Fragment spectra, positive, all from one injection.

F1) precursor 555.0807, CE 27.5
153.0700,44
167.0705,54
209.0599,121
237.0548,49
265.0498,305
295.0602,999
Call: Formula candidates: C23H23O14S+ (score 0.65, explains 91%). Top candidate: [M+H]+ of C23H22O14S. If C23H23O14S+: fragments: 295.0602 C17H11O5+, 265.0498 C16H9O4+, 237.0548 C15H9O3+, 209.0599 C14H9O2+, 167.0705 C9H11O3+, 153.0700 C12H9+.

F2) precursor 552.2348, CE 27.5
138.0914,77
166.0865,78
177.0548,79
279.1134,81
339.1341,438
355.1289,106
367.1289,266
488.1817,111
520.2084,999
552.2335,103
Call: Likely formula C29H33N3O8 ([M+H]+, ion C29H34N3O8+). Likely class: Tetrapyrroles and derivatives. Estimated probability 0.74.
Assigned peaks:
  138.0914 = C8H12NO+
  166.0865 = C9H12NO2+
  177.0548 = C10H9O3+
  279.1134 = C17H15N2O2+
  339.1341 = C19H19N2O4+
  355.1289 = C19H19N2O5+
  367.1289 = C20H19N2O5+
  488.1817 = C27H26N3O6+ loss of C2H8O2
  520.2084 = C28H30N3O7+ loss of CH4O
  552.2335 = C29H34N3O8+ precursor

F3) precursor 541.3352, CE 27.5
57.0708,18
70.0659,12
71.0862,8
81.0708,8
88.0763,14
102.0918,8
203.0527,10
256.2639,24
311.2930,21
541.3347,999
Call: Small ions: 102.0918 C5H12NO+, 88.0763 C4H10NO+, 71.0862 C5H11+.

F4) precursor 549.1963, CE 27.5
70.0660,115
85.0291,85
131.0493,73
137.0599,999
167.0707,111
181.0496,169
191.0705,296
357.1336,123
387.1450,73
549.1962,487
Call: Small ions: 167.0707 C9H11O3+.

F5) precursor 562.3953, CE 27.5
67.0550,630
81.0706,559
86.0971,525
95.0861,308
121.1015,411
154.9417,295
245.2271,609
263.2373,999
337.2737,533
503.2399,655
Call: Small ions: 121.1015 C9H13+, 95.0861 C7H11+, 86.0971 C5H12N+.

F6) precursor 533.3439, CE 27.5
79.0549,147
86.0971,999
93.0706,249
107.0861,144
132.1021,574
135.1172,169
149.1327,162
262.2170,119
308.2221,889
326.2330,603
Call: Small ions: 149.1327 C11H17+, 135.1172 C10H15+, 132.1021 C6H14NO2+, 107.0861 C8H11+, 93.0706 C7H9+, 86.0971 C5H12N+, 79.0549 C6H7+. Formula candidates: C26H49N2O9+ (score 0.40, explains 94%).

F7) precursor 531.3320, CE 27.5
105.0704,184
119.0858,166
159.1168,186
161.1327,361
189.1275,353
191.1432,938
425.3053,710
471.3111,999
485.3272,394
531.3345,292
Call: Tentatively CC(=O)OC1CCC2(C)C(CCC3(C)C2CCC2C4C(C(C)=O)CCC4(C(=O)O)CCC23C)C1(C)C(=O)O (C31H46O7, [M+H]+). Estimated probability 0.67.
Possible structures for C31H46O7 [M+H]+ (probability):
  CC(=O)OC1CCC2(C)C(CCC3(C)C2CCC2C4C(C(C)=O)CCC4(C(=O)O)CCC23C)C1(C)C(=O)O: 67%
  COC(=O)C1C(OC(C)=O)CCC2(C)C1CCC1(C)C2CCC2C3C(C(C)=O)CCC3(C(=O)O)CCC21C: 3%
  not listed: 30%
Assigned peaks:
  105.0704 = C8H9+
  119.0858 = C9H11+
  159.1168 = C12H15+
  161.1327 = C12H17+
  189.1275 = C13H17O+
  191.1432 = C13H19O+
  425.3053 = C28H41O3+
  471.3111 = C29H43O5+ loss of C2H4O2
  485.3272 = C30H45O5+ loss of CH2O2
  531.3345 = C31H47O7+ precursor

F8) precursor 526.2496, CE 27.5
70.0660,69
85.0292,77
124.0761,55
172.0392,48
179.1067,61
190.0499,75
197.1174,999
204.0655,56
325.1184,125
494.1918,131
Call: Tentative composition C22H40NO13+. Estimated probability 0.78.
Assigned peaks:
  85.0292 = C4H5O2+
  172.0392 = C10H6NO2+
  179.1067 = C11H15O2+
  190.0499 = C10H8NO3+
  197.1174 = C11H17O3+
  204.0655 = C11H10NO3+

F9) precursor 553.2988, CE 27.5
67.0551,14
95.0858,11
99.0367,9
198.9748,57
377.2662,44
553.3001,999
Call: Neutral losses: C6H8O6 to 377.2662. Small ions: 95.0858 C7H11+.

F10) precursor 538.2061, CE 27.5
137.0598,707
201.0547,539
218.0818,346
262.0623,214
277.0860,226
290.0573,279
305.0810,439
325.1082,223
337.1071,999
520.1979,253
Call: Formula candidates: C29H32NO9+ (score 0.66, explains 89%); C27H33NNaO9+ (score 0.18, explains 92%). If C29H32NO9+: fragment formulas: 520.1979 C29H30NO8+, 337.1071 C20H17O5+, 325.1082 C19H17O5+, 305.0810 C19H13O4+, 277.0860 C18H13O3+, 218.0818 C12H12NO3+, 201.0547 C12H9O3+, 137.0598 C8H9O2+.

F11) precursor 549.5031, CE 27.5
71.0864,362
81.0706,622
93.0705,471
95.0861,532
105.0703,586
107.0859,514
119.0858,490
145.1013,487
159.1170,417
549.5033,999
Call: Formula candidates: C39H65O+ (score 0.84, explains 77%). If C39H65O+: fragment formulas: 159.1170 C12H15+, 145.1013 C11H13+, 119.0858 C9H11+, 107.0859 C8H11+, 105.0703 C8H9+, 95.0861 C7H11+, 93.0705 C7H9+, 81.0706 C6H9+, 71.0864 C5H11+.

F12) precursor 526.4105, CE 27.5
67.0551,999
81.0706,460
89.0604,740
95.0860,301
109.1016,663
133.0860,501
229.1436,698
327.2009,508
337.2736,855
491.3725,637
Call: Tentative composition C30H56NO6+.
Assigned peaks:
  67.0551 = C5H7+
  81.0706 = C6H9+
  95.0860 = C7H11+
  109.1016 = C8H13+
  229.1436 = C12H21O4+
  337.2736 = C21H37O3+
  491.3725 = C30H51O5+ loss of H2O + NH3

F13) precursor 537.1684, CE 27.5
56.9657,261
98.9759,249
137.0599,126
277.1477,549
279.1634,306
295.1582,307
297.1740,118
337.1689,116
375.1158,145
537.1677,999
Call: Neutral losses: C6H10O5 to 375.1158.

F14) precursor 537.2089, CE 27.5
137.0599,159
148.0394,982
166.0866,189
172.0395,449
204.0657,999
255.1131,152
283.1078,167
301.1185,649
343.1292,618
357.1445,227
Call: Small ions: 166.0866 C9H12NO2+. Formula candidates: C25H33N2O11+ (score 0.19, explains 100%).

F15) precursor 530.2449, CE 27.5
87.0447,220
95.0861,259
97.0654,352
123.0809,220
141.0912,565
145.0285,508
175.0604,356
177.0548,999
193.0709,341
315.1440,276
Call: Tentative composition C21H40NO14+. Estimated probability 0.54.
Assigned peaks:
  87.0447 = C4H7O2+
  95.0861 = C7H11+
  97.0654 = C6H9O+
  123.0809 = C8H11O+
  141.0912 = C8H13O2+
  145.0285 = C9H5O2+
  175.0604 = C7H11O5+
  177.0548 = C10H9O3+
  193.0709 = C7H13O6+

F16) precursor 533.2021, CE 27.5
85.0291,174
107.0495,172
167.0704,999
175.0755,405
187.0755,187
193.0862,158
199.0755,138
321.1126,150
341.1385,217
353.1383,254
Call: Tentatively COc1cc(C2Oc3c(OC)cc(C=CCO)cc3C2COC2OC(CO)C(O)C(O)C2O)cc(OC)c1O or a related isomer (C27H34O12, [M+H-H2O]+). Likely class: 2-arylbenzofuran flavonoids. Estimated probability 0.51.
Assigned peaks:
  85.0291 = C4H5O2+
  107.0495 = C7H7O+
  167.0704 = C9H11O3+
  175.0755 = C11H11O2+
  187.0755 = C12H11O2+
  193.0862 = C11H13O3+
  199.0755 = C13H11O2+
  321.1126 = C20H17O4+
  341.1385 = C20H21O5+
  353.1383 = C21H21O5+

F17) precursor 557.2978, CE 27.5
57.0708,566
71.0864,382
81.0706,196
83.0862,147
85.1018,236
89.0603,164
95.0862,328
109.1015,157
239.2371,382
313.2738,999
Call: Probably SQMG 16:0, C25H48O11S, as [M+H]+. Estimated probability 0.72.
Assigned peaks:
  57.0708 = C4H9+
  71.0864 = C5H11+
  81.0706 = C6H9+
  83.0862 = C6H11+
  85.1018 = C6H13+
  89.0603 = C4H9O2+
  95.0862 = C7H11+
  109.1015 = C8H13+
  239.2371 = C16H31O+
  313.2738 = C19H37O3+

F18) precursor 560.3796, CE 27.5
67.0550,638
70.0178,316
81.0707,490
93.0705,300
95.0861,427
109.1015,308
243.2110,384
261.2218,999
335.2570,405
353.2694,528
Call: Small ions: 109.1015 C8H13+, 95.0861 C7H11+, 93.0705 C7H9+.

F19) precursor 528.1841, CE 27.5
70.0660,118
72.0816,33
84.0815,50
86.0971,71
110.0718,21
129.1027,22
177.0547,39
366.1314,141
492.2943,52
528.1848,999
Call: Neutral losses: C6H10O5 to 366.1314. Small ions: 129.1027 C6H13N2O+, 110.0718 C5H8N3+, 86.0971 C5H12N+.

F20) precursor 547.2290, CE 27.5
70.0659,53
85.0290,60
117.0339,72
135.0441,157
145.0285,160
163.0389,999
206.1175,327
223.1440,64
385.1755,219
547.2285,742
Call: Likely formula C27H34N2O10 ([M+H]+, ion C27H35N2O10+). Likely class: Organooxygen compounds. Estimated probability 0.83.
Assigned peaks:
  70.0659 = C4H8N+
  85.0290 = C4H5O2+
  117.0339 = C8H5O+
  135.0441 = C8H7O2+
  145.0285 = C9H5O2+
  163.0389 = C9H7O3+
  206.1175 = C12H16NO2+
  223.1440 = C12H19N2O2+
  385.1755 = C21H25N2O5+
  547.2285 = C27H35N2O10+ precursor

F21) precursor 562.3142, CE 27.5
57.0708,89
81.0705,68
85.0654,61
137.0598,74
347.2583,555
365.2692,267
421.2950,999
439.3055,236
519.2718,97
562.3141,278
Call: Neutral losses: C2H8NO4P to 421.2950. Formula candidates: C27H49NO9P+ (score 0.52, explains 89%). Top candidate: [M+H]+ of C27H48NO9P. If C27H49NO9P+: main product ions: 519.2718 C25H44O9P+, 439.3055 C25H43O6+, 421.2950 C25H41O5+, 365.2692 C22H37O4+, 347.2583 C22H35O3+, 137.0598 C8H9O2+, 85.0654 C5H9O+, 81.0705 C6H9+, 57.0708 C4H9+. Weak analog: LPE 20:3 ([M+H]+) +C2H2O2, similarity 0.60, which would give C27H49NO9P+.

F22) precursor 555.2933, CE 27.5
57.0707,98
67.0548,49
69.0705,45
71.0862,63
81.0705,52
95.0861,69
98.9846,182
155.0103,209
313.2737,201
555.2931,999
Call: A weak lead: LPI 16:0, C25H49O12P, [M+H-H2O]+. Estimated probability 0.60.
Assigned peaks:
  57.0707 = C4H9+
  67.0548 = C5H7+
  69.0705 = C5H9+
  71.0862 = C5H11+
  81.0705 = C6H9+
  95.0861 = C7H11+
  98.9846 = H4O4P+
  155.0103 = C3H8O5P+
  313.2737 = C19H37O3+
  555.2931 = C25H48O11P+ precursor

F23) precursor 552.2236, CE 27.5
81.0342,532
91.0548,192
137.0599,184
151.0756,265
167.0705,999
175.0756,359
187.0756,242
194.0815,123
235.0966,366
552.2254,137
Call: Small ions: 91.0548 C7H7+.

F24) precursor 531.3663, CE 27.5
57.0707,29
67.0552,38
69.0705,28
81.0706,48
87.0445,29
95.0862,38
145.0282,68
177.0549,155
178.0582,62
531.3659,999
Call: Tentative composition C30H52NaO6+. Estimated probability 0.53.
Assigned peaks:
  57.0707 = C4H9+
  67.0552 = C5H7+
  69.0705 = C5H9+
  81.0706 = C6H9+
  87.0445 = C4H7O2+
  95.0862 = C7H11+
  145.0282 = C9H5O2+
  177.0549 = C10H9O3+
  531.3659 = C30H52NaO6+ precursor

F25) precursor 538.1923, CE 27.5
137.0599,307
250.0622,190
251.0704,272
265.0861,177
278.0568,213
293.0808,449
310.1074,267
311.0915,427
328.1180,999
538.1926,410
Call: Tentative composition C25H32NO12+. Estimated probability 0.80.
Assigned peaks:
  137.0599 = C8H9O2+
  250.0622 = C16H10O3+•
  251.0704 = C16H11O3+
  265.0861 = C17H13O3+
  293.0808 = C18H13O4+
  310.1074 = C18H16NO4+
  311.0915 = C18H15O5+
  328.1180 = C18H18NO5+
  538.1926 = C25H32NO12+ precursor

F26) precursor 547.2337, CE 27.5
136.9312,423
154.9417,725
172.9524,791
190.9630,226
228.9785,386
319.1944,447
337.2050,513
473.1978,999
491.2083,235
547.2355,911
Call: Formula candidates: C27H40NaO8S+ (score 0.13, explains 76%).

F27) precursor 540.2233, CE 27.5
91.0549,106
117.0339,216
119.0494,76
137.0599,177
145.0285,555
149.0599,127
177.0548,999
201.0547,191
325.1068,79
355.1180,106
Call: Tentative composition C29H34NO9+. Estimated probability 0.76.
Assigned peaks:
  91.0549 = C7H7+
  117.0339 = C8H5O+
  119.0494 = C8H7O+
  137.0599 = C8H9O2+
  145.0285 = C9H5O2+
  149.0599 = C9H9O2+
  177.0548 = C10H9O3+
  201.0547 = C12H9O3+
  325.1068 = C19H17O5+
  355.1180 = C20H19O6+

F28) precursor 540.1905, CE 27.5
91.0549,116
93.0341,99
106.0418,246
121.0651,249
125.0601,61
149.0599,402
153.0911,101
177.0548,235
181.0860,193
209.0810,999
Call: Tentative composition C26H30N5O6S+. The call may need more than this one scan. Estimated probability 0.52.
Assigned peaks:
  91.0549 = C7H7+
  93.0341 = C6H5O+
  106.0418 = C7H6O+•
  121.0651 = C8H9O+
  125.0601 = C7H9O2+
  149.0599 = C9H9O2+
  153.0911 = C9H13O2+
  177.0548 = C10H9O3+
  181.0860 = C10H13O3+
  209.0810 = C11H13O4+

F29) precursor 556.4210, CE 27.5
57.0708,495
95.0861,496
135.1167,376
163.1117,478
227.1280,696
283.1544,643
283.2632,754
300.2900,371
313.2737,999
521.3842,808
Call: Neutral losses: H2O + NH3 to 521.3842. Formula candidates: C31H58NO7+ (score 0.81, explains 83%). If C31H58NO7+: assigned ions: 521.3842 C31H53O6+, 313.2737 C19H37O3+, 300.2900 C18H38NO2+, 283.2632 C18H35O2+, 283.1544 C15H23O5+, 227.1280 C12H19O4+, 163.1117 C11H15O+, 135.1167 C10H15+, 95.0861 C7H11+, 57.0708 C4H9+.

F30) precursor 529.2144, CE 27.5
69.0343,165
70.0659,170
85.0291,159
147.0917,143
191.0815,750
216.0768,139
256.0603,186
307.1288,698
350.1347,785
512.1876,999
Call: Likely formula C22H29N3O11 ([M+NH4]+, ion C22H33N4O11+). Estimated probability 0.80.
Assigned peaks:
  69.0343 = C4H5O+
  70.0659 = C4H8N+
  85.0291 = C4H5O2+
  147.0917 = C9H11N2+
  191.0815 = C10H11N2O2+
  216.0768 = C11H10N3O2+
  256.0603 = C14H10NO4+
  307.1288 = C15H19N2O5+
  350.1347 = C16H20N3O6+
  512.1876 = C22H30N3O11+ loss of NH3

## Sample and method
Species named by the depositors: Bassia scoparia
Acquired on: Q Exactive
Data set: Reference metabolome of Bassia scoparia, several tissues, redundant spectra removed
